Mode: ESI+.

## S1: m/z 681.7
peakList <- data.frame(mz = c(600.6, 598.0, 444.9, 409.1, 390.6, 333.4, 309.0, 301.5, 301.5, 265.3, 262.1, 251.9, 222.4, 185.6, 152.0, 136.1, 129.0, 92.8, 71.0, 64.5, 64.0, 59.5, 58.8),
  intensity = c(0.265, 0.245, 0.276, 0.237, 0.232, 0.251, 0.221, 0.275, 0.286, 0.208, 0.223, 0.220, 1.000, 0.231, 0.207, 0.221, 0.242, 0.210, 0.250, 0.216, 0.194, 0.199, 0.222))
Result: The ion is C42H85N2O4+. This scan alone may not settle the call. Observed at 17.4 min. CE 30.

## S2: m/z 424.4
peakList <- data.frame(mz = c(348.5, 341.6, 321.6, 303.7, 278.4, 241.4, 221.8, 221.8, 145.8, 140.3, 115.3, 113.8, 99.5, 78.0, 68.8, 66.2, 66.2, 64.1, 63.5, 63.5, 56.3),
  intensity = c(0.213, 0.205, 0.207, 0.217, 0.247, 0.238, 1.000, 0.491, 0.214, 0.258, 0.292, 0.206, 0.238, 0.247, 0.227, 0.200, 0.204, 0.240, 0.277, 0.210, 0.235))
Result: The ion is C22H50NO6+. This scan alone may not settle the call. Observed at 17.4 min. CE 30.

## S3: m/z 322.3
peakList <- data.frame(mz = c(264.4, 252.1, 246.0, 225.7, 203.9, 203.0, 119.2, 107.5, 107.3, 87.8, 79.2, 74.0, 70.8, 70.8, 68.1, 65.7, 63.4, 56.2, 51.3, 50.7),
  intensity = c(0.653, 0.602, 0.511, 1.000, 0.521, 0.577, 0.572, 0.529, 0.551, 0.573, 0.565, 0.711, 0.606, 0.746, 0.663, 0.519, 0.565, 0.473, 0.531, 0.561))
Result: Likely siloxane background ion. This scan alone may not settle the call. Observed at 17.4 min. CE 30.

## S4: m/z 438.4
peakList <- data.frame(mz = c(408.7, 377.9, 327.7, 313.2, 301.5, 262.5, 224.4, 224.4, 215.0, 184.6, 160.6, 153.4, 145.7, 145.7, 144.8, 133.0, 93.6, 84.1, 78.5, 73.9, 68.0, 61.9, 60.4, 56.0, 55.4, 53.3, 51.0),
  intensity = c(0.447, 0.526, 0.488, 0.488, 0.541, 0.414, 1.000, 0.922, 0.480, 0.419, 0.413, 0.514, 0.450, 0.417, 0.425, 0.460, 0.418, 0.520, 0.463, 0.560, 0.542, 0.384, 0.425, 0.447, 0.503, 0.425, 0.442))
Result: The ion is C23H52NO6+. This scan alone may not settle the call. Observed at 17.4 min. CE 30.

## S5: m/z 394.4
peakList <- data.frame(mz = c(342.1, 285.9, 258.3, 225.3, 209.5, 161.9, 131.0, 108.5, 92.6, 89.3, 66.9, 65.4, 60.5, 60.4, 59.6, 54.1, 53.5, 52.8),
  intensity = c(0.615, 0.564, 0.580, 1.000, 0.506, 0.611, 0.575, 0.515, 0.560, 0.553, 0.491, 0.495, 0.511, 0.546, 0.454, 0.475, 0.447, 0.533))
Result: The ion is C21H48NO5+. This scan alone may not settle the call. Observed at 17.3 min. CE 30.

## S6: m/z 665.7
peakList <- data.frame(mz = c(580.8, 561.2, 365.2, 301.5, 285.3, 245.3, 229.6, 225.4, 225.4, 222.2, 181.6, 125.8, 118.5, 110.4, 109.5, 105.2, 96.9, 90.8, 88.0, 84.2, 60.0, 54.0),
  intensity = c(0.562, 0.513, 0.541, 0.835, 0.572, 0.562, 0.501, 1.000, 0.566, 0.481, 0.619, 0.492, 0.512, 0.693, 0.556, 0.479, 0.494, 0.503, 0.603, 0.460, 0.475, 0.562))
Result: Ion formula probably C42H85N2O3+. This scan alone may not settle the call. Observed at 17.4 min. CE 30.

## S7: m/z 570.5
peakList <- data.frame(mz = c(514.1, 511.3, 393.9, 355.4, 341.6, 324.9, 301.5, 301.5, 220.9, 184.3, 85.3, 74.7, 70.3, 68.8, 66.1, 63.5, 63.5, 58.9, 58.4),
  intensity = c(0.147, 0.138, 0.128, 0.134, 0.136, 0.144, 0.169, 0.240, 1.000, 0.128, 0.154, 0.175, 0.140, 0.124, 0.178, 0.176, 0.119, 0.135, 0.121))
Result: The ion is C29H64NO9+. This scan alone may not settle the call. Observed at 17.3 min. CE 30.

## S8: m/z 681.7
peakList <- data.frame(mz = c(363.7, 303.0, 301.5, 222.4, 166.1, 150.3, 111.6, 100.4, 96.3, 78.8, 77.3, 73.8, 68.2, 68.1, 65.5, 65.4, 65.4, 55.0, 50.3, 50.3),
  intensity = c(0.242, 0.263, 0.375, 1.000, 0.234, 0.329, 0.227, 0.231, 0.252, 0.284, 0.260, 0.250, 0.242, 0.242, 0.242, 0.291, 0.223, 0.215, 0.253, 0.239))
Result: The ion is C42H85N2O4+. This scan alone may not settle the call. Observed at 17.3 min. CE 30.

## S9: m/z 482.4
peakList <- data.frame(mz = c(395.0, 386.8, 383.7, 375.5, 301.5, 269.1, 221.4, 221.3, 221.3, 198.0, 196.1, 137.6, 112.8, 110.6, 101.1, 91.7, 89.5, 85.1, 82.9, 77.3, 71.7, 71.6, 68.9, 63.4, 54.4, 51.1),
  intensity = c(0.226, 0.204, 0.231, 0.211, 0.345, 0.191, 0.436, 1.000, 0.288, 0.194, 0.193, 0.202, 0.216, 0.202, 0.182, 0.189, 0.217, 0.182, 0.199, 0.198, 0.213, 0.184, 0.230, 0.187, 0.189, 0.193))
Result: The ion is C25H56NO7+. This scan alone may not settle the call. Observed at 17.4 min. CE 30.

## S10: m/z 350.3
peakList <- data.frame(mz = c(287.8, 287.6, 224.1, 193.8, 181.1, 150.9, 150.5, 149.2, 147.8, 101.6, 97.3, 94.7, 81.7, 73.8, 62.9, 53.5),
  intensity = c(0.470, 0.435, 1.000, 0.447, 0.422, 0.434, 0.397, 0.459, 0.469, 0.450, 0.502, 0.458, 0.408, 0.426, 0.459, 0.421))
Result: The ion is C19H44NO4+. This scan alone may not settle the call. Observed at 17.3 min. CE 30.

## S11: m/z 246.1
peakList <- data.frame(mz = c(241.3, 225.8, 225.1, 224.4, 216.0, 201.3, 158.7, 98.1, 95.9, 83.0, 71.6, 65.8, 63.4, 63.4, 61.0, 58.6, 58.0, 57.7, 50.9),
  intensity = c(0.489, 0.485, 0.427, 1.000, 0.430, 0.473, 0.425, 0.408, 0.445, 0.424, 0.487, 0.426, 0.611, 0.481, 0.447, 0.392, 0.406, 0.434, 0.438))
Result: Reads as calcium adduct ion (CaC9H20NO4+). This scan alone may not settle the call. Observed at 17.4 min. CE 30.

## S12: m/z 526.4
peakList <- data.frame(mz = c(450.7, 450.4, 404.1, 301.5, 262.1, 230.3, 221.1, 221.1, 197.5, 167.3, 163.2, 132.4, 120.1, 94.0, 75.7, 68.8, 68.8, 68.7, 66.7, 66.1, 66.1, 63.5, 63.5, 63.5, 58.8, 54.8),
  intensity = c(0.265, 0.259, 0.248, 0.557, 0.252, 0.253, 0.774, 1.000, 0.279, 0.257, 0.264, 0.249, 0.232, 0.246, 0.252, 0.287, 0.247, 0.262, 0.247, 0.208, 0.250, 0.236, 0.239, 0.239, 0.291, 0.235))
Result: The ion is C27H60NO8+. This scan alone may not settle the call. Observed at 17.4 min. CE 30.

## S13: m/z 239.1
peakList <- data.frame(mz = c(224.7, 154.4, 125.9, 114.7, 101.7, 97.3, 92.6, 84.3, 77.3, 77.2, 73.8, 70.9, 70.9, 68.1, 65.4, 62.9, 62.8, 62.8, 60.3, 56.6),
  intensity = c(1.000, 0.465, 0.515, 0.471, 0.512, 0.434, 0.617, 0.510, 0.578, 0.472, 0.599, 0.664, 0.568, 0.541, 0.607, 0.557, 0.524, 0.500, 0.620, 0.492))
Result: The ion is C10H23O6+. This scan alone may not settle the call. The spectrum may be mixed. Observed at 17.3 min. CE 30.

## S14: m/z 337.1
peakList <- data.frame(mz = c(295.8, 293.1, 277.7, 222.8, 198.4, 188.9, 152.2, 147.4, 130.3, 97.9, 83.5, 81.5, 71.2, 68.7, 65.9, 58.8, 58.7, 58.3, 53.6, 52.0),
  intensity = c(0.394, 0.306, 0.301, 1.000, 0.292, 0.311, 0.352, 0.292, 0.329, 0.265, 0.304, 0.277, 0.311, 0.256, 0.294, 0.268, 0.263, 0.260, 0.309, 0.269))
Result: Ion formula probably C18H18NaO5+. Another ion of the same compound would help confirm this. Observed at 17.4 min. CE 30.

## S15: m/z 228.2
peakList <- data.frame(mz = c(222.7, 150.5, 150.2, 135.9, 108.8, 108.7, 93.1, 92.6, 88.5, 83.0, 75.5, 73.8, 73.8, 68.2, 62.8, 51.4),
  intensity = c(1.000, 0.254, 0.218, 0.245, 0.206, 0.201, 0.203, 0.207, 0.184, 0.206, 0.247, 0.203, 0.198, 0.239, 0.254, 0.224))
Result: The ion is C13H26NO2+. This scan alone may not settle the call. Observed at 17.3 min. CE 30.

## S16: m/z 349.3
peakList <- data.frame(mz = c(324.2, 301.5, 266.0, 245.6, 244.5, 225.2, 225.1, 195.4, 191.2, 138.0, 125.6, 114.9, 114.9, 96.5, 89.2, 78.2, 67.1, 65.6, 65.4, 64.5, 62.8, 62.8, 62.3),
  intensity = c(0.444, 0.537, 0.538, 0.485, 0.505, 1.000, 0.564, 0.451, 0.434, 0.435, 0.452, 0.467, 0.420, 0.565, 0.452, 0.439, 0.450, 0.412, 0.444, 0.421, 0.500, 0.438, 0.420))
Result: Ion formula probably C19H41O5+. This spectrum alone may not be enough to confirm it. Observed at 17.3 min. CE 30.

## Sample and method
Instrument: Thermo Q Exactive HF-X Orbitrap
Preparation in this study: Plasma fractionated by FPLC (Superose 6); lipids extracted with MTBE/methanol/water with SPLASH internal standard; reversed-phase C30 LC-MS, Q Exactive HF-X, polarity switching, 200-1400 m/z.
Run type: pooled QC
Method: reversed phase C30, polarity switching
This injection: sample source: Plasma VLDL Fraction; chromatography: Reversed phase; Thermo Accucore C30 (150 x 2.1 mm, 2.6 µm); material: Blood (plasma)
Data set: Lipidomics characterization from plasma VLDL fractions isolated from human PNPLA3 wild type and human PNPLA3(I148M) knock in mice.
